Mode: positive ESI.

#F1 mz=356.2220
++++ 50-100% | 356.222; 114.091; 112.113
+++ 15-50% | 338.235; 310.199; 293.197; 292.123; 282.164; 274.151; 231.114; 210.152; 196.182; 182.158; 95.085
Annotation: Tentative composition C22H30NO3+. Observed at 4.6 min.

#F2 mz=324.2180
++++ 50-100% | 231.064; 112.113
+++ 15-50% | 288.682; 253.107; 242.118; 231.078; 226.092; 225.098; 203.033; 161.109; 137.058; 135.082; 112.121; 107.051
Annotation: Tentative composition C18H30NO4+. A better scan would help confirm this. Some main peaks are unassigned, so the spectrum may be mixed. Observed at 5.3 min.

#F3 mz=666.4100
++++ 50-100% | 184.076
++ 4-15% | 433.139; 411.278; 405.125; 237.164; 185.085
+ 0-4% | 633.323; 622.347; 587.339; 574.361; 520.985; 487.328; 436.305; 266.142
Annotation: Tentatively the lipid PC 28:6 (C36H60NO8P, [M+H]+). Observed at 10.1 min.
Fragment ions: 184.076 C12H10NO+ | 237.164 C18H21+

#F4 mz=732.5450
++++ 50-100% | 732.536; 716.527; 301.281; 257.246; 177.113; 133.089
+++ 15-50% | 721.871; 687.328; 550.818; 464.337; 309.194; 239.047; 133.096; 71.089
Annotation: Ion formula C36H78NO13+; adduct and structure open. A better scan would help confirm this. Observed at 10.6 min.

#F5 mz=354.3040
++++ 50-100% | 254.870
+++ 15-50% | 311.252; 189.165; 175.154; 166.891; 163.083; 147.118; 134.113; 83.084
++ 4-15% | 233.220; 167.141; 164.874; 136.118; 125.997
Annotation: Tentative composition C21H40NO3+. A better scan would help confirm this. Some main peaks are unassigned, so the spectrum may be mixed. Observed at 11.4 min.

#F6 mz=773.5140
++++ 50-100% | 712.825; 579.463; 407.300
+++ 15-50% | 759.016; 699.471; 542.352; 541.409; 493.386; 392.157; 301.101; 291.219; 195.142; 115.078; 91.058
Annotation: Tentative composition C40H78KO11+. Another ion of the same compound would help confirm this. Observed at 13.5 min.

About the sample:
Study design: Root exudates of about 19 cover crop species were profiled by untapped LC-MS/MS in data-dependent acquisition mode. Each species has about three replicates, alongside pooled QC and blank samples. The design supports comparing exudate profiles between species.
Run type: blank
Title: CoverCrop RootExudates LCMS/MS DDA
Accession: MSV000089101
